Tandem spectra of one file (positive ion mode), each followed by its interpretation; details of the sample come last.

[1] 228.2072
(213.1133; 7),(210.1131; 13),(196.0977; 8),(194.1181; 7),
(184.1531; 6),(183.1498; 42) (C10H19N2O+),(181.9515; 5),(178.0866; 13),
(177.0916; 5),(165.1279; 6),(163.9404; 10),(157.1421; 7),
(156.1385; 52) (C9H18NO+),(154.0866; 5),(150.0918; 6),(149.0965; 5),
(147.1173; 16),(147.0809; 4),(136.0764; 13),(126.0919; 6) (C7H12NO+),
(124.0761; 8) (C7H10NO+),(119.0859; 5) (C9H11+),(116.0710; 22),(105.0702; 6) (C8H9+),
(86.0966; 19) (C5H12N+),(72.0811; 100) (C4H10N+),(70.0655; 18) (C4H8N+),(57.0704; 4) (C4H9+)
Call: Tentative composition C12H26N3O+. This spectrum alone may not be enough to confirm it. Estimated probability 0.80. Retention time: 2.8 min.

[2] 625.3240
(625.3234; 27) (C33H45N4O8+ precursor),(502.2517; 8),(501.2466; 27) (C26H35N3O7+•),(500.2401; 12) (C26H34N3O7+),
(429.2209; 6),(428.2178; 20) (C23H30N3O5+),(416.2190; 5) (C22H30N3O5+),(398.1713; 5) (C21H24N3O5+),
(383.2292; 6) (C18H31N4O5+),(345.1784; 18),(344.1725; 70) (C16H26NO7+),(343.1655; 100) (C19H23N2O4+),
(331.1657; 6) (C18H23N2O4+),(325.1546; 9) (C19H21N2O3+),(301.1549; 6) (C17H21N2O3+),(285.1600; 5) (C17H21N2O2+),
(271.1443; 6) (C16H19N2O2+),(229.1550; 19) (C11H21N2O3+),(180.1025; 8) (C10H14NO2+),(166.0867; 5) (C9H12NO2+),
(164.0707; 7) (C9H10NO2+),(159.0918; 5) (C10H11N2+),(155.0818; 8) (C7H11N2O2+),(136.0761; 9) (C8H10NO+),
(120.0810; 10) (C8H10N+),(86.0966; 24) (C5H12N+),(72.0811; 12) (C4H10N+),(70.0655; 32) (C4H8N+)
Call: Tentative composition C33H45N4O8+. Another ion of the same compound would help confirm this. Estimated probability 0.68. Retention time: 2.9 min.

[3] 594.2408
(479.2656; 17),(478.2625; 55),(462.2695; 7) (C22H40NO9+),(461.2552; 13),
(460.2520; 35) (C23H40O7S+•),(353.2477; 17) (C24H33O2+),(336.2405; 24),(335.2372; 82) (C24H31O+),
(318.2299; 6),(317.2266; 22) (C24H29+),(253.1589; 14) (C18H21O+),(235.1483; 16) (C18H19+),
(229.1590; 7) (C16H21O+),(227.1432; 22) (C16H19O+),(225.1640; 8) (C17H21+),(223.1483; 6) (C17H19+),
(211.1487; 7) (C16H19+),(209.1329; 14) (C16H17+),(208.0643; 42) (C7H14NO4S+),(199.1488; 12) (C15H19+),
(197.1333; 7) (C15H17+),(185.1331; 6) (C14H17+),(183.1174; 7) (C14H15+),(159.1170; 7) (C12H15+),
(157.1014; 7) (C12H13+),(145.1017; 5) (C11H13+),(126.0224; 100) (C2H8NO3S+),(95.0856; 5) (C7H11+)
Call: C26H44NO10S2+; most likely C26H43NO10S2 as [M+H]+. No structure assigned. Estimated probability 0.75. Retention time: 2.9 min.

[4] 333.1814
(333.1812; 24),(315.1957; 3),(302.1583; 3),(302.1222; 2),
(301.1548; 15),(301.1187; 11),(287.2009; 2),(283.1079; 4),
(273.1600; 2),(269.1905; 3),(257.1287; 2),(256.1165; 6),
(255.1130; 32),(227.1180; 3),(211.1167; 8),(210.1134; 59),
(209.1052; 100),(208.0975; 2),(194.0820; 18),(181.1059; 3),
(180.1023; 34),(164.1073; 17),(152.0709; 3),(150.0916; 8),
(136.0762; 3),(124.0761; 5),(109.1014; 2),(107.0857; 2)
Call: Mass differences fit CH4O to 301.1548. Ranked ion formulas (unconfirmed): C18H25N2O4+ 0.59. Top candidate: [M+H]+ of C18H24N2O4. Assuming C18H25N2O4+: peaks explained: 301.1548 C17H21N2O3+, 255.1130 C15H15N2O2+, 210.1134 C11H16NO3+, 194.0820 C10H12NO3+, 180.1023 C10H14NO2+, 164.1073 C10H14NO+, 150.0916 C9H12NO+, 124.0761 C7H10NO+. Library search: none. Retention time: 2.9 min.

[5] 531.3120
(496.2732; 7) (C26H42NO6S+),(480.2784; 29),(479.2658; 14),(478.2625; 41) (C26H40NO5S+),
(462.2677; 49),(461.2552; 9),(460.2520; 28) (C26H38NO4S+),(353.2478; 12),
(337.2530; 27),(336.2406; 16),(335.2372; 57),(319.2424; 12),
(317.2267; 17),(253.1589; 11),(235.1483; 9),(227.1432; 16) (C16H19O+),
(225.1639; 7) (C17H21+),(213.1642; 8) (C16H21+),(211.1486; 7) (C16H19+),(209.1329; 10),
(208.0643; 29) (C7H14NO4S+),(199.1488; 15) (C15H19+),(185.1330; 7) (C14H17+),(161.1326; 8) (C12H17+),
(159.1170; 12) (C12H15+),(145.1016; 6) (C11H13+),(126.0224; 100) (C2H8NO3S+),(85.0649; 7) (C5H9O+)
Call: Tentative composition C26H47N2O7S+. Estimated probability 0.67. Retention time: 2.9 min.
Chance of each structure for C26H43NO7S [M+NH4]+: CC(CCC(=O)NCCS(=O)(=O)O)C1CCC2C3C(=O)C(O)C4CC(O)CCC4(C)C3CCC12C (in silico) 14% | none of these 86%

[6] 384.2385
(349.2015; 24) (C20H29O5+),(333.2068; 20),(331.1908; 51) (C20H27O4+),(315.1962; 22),
(313.1804; 19) (C20H25O3+),(303.1958; 23) (C19H27O3+),(292.1630; 22),(291.1594; 100) (C17H23O4+),
(285.1853; 48) (C19H25O2+),(275.1643; 35) (C17H23O3+),(267.1745; 36) (C19H23O+),(260.1264; 16),
(227.1435; 20),(199.1488; 19) (C15H19+),(180.1025; 22) (C10H14NO2+),(165.0913; 61) (C10H13O2+),
(164.0705; 19) (C9H10NO2+),(147.0809; 39) (C10H11O+),(124.0761; 31),(121.1016; 19) (C9H13+),
(116.0710; 18),(109.1014; 22) (C8H13+),(107.0859; 18) (C8H11+),(95.0858; 19) (C7H11+),
(86.0966; 51),(81.0701; 20) (C6H9+),(72.0810; 22),(70.0655; 38)
Call: Tentative composition C20H34NO6+. Estimated probability 0.88. Retention time: 2.9 min.

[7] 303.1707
(303.1712; 3) (C17H23N2O3+ precursor),(288.1235; 2),(258.1127; 1),(257.1289; 4),
(256.0973; 2),(231.1130; 2),(214.0867; 2),(205.1103; 2),
(181.1057; 11),(180.1024; 100) (C10H14NO2+),(149.0793; 2),(148.0762; 1),
(138.0919; 4) (C8H12NO+),(125.0795; 2),(124.0762; 25) (C7H10NO+),(120.0811; 2),
(96.0809; 2)
Call: Tentative composition C17H23N2O3+. Estimated probability 0.53. Retention time: 2.9 min.

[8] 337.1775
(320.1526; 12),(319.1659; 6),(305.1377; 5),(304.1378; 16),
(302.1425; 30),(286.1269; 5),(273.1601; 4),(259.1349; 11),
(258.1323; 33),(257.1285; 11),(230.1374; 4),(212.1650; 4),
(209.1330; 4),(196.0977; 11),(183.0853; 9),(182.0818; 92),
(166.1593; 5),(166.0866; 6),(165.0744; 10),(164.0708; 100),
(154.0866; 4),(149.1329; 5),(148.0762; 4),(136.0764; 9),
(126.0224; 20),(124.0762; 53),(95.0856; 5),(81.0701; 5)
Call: By mass alone: 136.0764 C8H10NO+, 124.0762 C7H10NO+. No formula scored well. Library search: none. Retention time: 2.9 min.

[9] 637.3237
(320.1688; 13),(319.1655; 64) (C17H23N2O4+),(303.1343; 3),(302.1583; 9),
(301.1549; 47) (C17H21N2O3+),(292.1740; 2),(291.1705; 9) (C16H23N2O3+),(283.1444; 2),
(274.1634; 7),(273.1600; 37) (C16H21N2O2+),(259.1443; 3),(257.1287; 3),
(231.1494; 4),(195.0852; 4),(194.0819; 38) (C10H12NO3+),(180.1022; 1),
(178.0868; 1),(176.0710; 2),(168.1020; 1),(167.0898; 10),
(166.0865; 100) (C9H12NO2+),(149.0838; 1),(149.0793; 7),(148.0761; 72) (C9H10NO+),
(138.0919; 1),(132.0812; 2),(126.0918; 1),(124.0761; 2)
Call: Tentative composition C34H45N4O8+. Estimated probability 0.51. Retention time: 2.9 min.

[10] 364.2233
(347.1850; 1),(320.1689; 6),(319.1655; 31) (C17H23N2O4+),(303.1348; 2),
(302.1585; 9),(301.1550; 39) (C17H21N2O3+),(292.1739; 2),(291.1706; 7) (C16H23N2O3+),
(283.1443; 2),(274.1635; 6),(273.1600; 34) (C16H21N2O2+),(259.1445; 3),
(257.1291; 2),(231.1493; 4),(195.0853; 5),(194.0820; 43) (C10H12NO3+),
(180.1022; 2),(178.0870; 1),(176.0710; 2),(167.0899; 10),
(166.0866; 100) (C9H12NO2+),(149.0790; 6),(148.0761; 73) (C9H10NO+),(138.0920; 2),
(132.0813; 1),(126.0918; 2),(124.0761; 4),(95.0856; 2)
Call: Tentative composition C19H30N3O4+. A better scan would help confirm this. Estimated probability 0.81. Retention time: 2.9 min.

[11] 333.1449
(303.1341; 50) (C16H19N2O4+),(301.1187; 2),(285.1236; 16) (C16H17N2O3+),(284.1117; 1),
(283.1079; 5) (C16H15N2O3+),(259.1441; 6) (C15H19N2O2+),(257.1286; 100) (C15H17N2O2+),(255.1132; 2),
(243.1131; 2),(241.0973; 5) (C14H13N2O2+),(240.1021; 2),(229.1338; 10) (C14H17N2O+),
(229.0974; 1),(226.0739; 1),(214.1231; 2),(212.1074; 1),
(209.1051; 1),(173.0714; 1),(166.0865; 1),(138.0918; 1)
Call: C17H21N2O5+; most likely C17H20N2O5 as [M+H]+. No structure assigned. A better scan would help confirm this. Estimated probability 0.90. Retention time: 2.9 min.

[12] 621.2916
(319.1655; 3),(305.1401; 1),(304.1376; 19),(303.1343; 100) (C16H19N2O4+),
(301.1550; 4),(286.1268; 2),(285.1237; 11) (C16H17N2O3+),(273.1603; 2),
(260.1479; 1),(259.1447; 7) (C15H19N2O2+),(258.1323; 16),(257.1288; 95) (C15H17N2O2+),
(229.1338; 4) (C14H17N2O+),(214.1232; 2),(194.0816; 1),(180.1023; 10) (C10H14NO2+),
(166.0866; 5) (C9H12NO2+),(164.0709; 2),(150.0000; 1),(148.0761; 3),
(138.0919; 1),(124.0761; 2),(86.0966; 2),(72.0812; 1),
(70.0655; 2)
Call: Tentative composition C33H41N4O8+. A better scan would help confirm this. Estimated probability 0.85. Retention time: 3.0 min.

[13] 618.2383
(538.2843; 4),(521.2752; 6),(520.2725; 19) (C26H43NNaO6S+),(503.2632; 5),
(502.2604; 17) (C25H42O8S+•),(485.2521; 5),(484.2495; 16),(466.2691; 2),
(464.2682; 2),(413.2660; 3),(396.2593; 9),(395.2560; 28),
(377.2459; 2),(359.2343; 5),(338.2560; 2),(337.2527; 4),
(319.2415; 2),(303.1340; 3),(301.1552; 4),(301.1186; 4),
(257.1285; 3),(255.1134; 4),(148.0043; 100) (C2H7NNaO3S+),(120.0812; 3),
(101.0712; 4),(86.0966; 9) (C5H12N+),(72.0811; 2),(70.0655; 6) (C4H8N+)
Call: Tentatively 3-Sulfocholyltaurine, CC(CCC(=O)NCCS(=O)(=O)O)C1CCC2C3C(O)CC4CC(OS(=O)(=O)O)CCC4(C)C3CC(O)C12C or a related isomer (C26H45NO10S2, [M+Na]+). Likely class: Steroids and steroid derivatives. Estimated probability 0.51. Retention time: 3.0 min.
Chance of each structure for C26H45NO10S2 [M+Na]+: 3-Sulfocholyltaurine, CC(CCC(=O)NCCS(=O)(=O)O)C1CCC2C3C(O)CC4CC(OS(=O)(=O)O)CCC4(C)C3CC(O)C12C 14% | CC(CCC(=O)NCCS(=O)(=O)O)C1CCC2C3C(OS(=O)(=O)O)CC4CC(O)CCC4(C)C3CC(O)C12C 9% | CC(CCC(=O)NCCS(=O)(=O)O)C1CCC2C3C(OS(=O)(=O)O)C(O)C4CC(O)CCC4(C)C3CCC12C 7% | none of these 70%

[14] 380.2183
(347.1856; 2),(335.1611; 1),(306.1451; 2),(305.1400; 2),
(304.1377; 19),(303.1342; 100) (C16H19N2O4+),(286.1270; 7),(285.1236; 39) (C16H17N2O3+),
(283.1693; 1),(260.1478; 1),(259.1447; 5) (C15H19N2O2+),(258.1321; 14),
(257.1287; 80),(255.1063; 1),(254.1028; 2),(248.1395; 3),
(243.1129; 5),(237.1241; 1),(229.1336; 4) (C14H17N2O+),(214.1229; 1),
(209.1287; 2),(138.0918; 1),(126.0224; 1),(124.0762; 2),
(120.0811; 2),(86.0967; 1)
Call: Tentative composition C19H30N3O5+. Estimated probability 0.82. Retention time: 3.0 min.

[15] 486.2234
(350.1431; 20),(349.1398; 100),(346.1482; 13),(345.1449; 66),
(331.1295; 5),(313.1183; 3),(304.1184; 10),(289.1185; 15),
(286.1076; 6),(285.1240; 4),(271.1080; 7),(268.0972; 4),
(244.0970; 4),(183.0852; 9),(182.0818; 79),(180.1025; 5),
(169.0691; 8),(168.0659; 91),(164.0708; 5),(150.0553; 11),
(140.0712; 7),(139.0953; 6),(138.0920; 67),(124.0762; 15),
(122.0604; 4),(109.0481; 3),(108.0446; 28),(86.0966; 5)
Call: By mass alone: 168.0659 C8H10NO3+, 140.0712 C7H10NO2+, 138.0920 C8H12NO+, 124.0762 C7H10NO+, 108.0446 C6H6NO+, 86.0966 C5H12N+. Ranked ion formulas (unconfirmed): C25H32N3O7+ 0.35. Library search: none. Retention time: 3.0 min.

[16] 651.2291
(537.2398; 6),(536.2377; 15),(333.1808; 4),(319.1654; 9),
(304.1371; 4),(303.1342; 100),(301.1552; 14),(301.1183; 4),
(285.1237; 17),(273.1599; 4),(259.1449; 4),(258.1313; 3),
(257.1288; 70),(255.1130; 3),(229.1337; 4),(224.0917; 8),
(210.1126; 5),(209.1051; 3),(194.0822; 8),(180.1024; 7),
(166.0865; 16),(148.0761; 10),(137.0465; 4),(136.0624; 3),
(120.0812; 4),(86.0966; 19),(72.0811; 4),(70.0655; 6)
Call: By mass alone: 86.0966 C5H12N+, 70.0655 C4H8N+. Often a marker: 86.0966 (leucine or isoleucine immonium); isomers are possible. No formula scored well. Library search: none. Retention time: 3.0 min.

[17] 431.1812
(431.1823; 4) (C22H27N2O7+ precursor),(413.1716; 4),(309.1165; 18),(308.1729; 6),
(308.1133; 100) (C15H18NO6+),(291.1060; 4),(290.1026; 27) (C15H16NO5+),(285.1237; 17) (C16H17N2O3+),
(271.2064; 3),(266.1026; 7) (C13H16NO5+),(263.1393; 4),(263.1111; 4),
(262.1077; 22) (C14H16NO4+),(257.1288; 11) (C15H17N2O2+),(244.0972; 16) (C14H14NO3+),(216.1022; 28) (C13H14NO2+),
(206.0818; 5) (C11H12NO3+),(193.0980; 4),(180.1025; 7) (C10H14NO2+),(166.0867; 7) (C9H12NO2+),
(162.0917; 5) (C10H12NO+),(124.0761; 8) (C7H10NO+),(116.0709; 5) (C5H10NO2+),(109.1015; 5) (C8H13+),
(101.0235; 4),(86.0966; 11) (C5H12N+),(81.0701; 3),(70.0654; 3)
Call: Tentative composition C22H27N2O7+. Estimated probability 0.67. Retention time: 3.0 min.

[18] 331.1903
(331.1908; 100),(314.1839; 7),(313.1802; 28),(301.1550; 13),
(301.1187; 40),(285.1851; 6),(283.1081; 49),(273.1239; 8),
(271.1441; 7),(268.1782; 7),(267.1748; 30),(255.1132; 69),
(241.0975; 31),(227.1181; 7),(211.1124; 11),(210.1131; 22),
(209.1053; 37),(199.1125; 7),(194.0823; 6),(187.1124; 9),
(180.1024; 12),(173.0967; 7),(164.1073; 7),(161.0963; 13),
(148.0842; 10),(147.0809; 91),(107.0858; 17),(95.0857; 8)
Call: Composition C20H27O4+; not identified further. Retention time: 3.0 min.

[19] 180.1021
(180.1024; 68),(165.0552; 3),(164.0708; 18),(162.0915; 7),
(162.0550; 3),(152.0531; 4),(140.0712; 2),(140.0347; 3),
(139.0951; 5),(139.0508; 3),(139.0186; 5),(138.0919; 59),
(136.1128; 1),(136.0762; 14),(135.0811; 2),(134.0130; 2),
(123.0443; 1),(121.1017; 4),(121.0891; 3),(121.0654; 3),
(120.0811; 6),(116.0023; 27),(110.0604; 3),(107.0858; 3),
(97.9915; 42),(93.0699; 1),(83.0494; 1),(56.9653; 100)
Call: Tentative composition C10H14NO2+. May be an in-source fragment. Some main peaks are unassigned, so the spectrum may be mixed. Retention time: 3.0 min.

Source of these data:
Source: Mus musculus
Instrument: Q-Exactive
Sample metadata: material: feces
Title: assorted dataset
